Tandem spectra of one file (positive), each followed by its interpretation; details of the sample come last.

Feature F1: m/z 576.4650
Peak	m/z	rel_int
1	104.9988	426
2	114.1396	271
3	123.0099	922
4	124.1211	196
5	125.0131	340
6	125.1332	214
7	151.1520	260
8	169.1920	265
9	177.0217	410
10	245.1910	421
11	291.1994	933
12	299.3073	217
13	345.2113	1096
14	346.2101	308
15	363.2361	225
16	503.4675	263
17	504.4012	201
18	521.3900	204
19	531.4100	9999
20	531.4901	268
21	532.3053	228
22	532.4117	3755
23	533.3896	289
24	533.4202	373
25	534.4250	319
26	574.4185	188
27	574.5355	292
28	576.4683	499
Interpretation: Best ion formula, uncertain: C32H66NO5S+. A better scan would help confirm this. Retention 9.1 min.
Peak assignments: 576.4683 C32H66NO5S+ (precursor); 531.4100 C30H59O5S+ (loss of C2H7N); 291.1994 C15H31O3S+; 245.1910 C17H25O+; 177.0217 C6H9O4S+; 123.0099 C3H7O3S+

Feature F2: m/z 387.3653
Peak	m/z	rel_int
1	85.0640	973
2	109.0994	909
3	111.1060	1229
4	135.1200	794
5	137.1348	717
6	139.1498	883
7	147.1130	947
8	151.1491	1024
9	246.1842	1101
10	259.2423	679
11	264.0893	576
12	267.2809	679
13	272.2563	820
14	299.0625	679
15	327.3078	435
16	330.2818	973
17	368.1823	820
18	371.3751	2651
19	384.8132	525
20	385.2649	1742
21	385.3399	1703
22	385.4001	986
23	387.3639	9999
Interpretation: Best ion formula, uncertain: C27H47O+. A better scan would help confirm this. Retention 9.1 min.

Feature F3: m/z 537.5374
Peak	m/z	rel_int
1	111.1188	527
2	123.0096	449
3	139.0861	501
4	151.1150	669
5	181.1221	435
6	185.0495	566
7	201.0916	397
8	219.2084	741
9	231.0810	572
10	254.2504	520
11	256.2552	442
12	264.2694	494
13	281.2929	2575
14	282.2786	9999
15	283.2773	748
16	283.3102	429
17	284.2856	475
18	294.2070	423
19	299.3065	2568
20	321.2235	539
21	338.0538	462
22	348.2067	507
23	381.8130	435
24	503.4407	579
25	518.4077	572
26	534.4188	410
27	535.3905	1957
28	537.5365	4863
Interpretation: Best ion formula, uncertain: C34H69N2O2+. Likely class: Fatty Acyls. Retention 9.2 min.
Candidates for C34H68N2O2 [M+H]+, with the chance of each: N-[2-(hexadecanoylamino)ethyl]hexadecanamide, CCCCCCCCCCCCCCCC(=O)NCCNC(=O)CCCCCCCCCCCCCCC: 0.38; other: 0.62
Peak assignments: 537.5365 C34H69N2O2+ (precursor); 299.3065 C18H39N2O+; 283.3102 C18H39N2+; 282.2786 C18H36NO+; 281.2929 C18H37N2+; 264.2694 C18H34N+; 181.1221 C11H17O2+; 139.0861 C7H11N2O+

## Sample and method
Species: Homo sapiens
Mass spectrometer: maXis
Study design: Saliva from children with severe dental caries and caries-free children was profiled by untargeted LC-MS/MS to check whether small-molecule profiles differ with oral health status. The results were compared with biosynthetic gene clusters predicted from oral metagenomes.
Material: saliva
Dentition stage: Mixed
Method: C18 reverse phase, ESI positive, maXis
Extract: methanol-water (4:1)
Clinical group: healthy, caries free
Study: Children Saliva
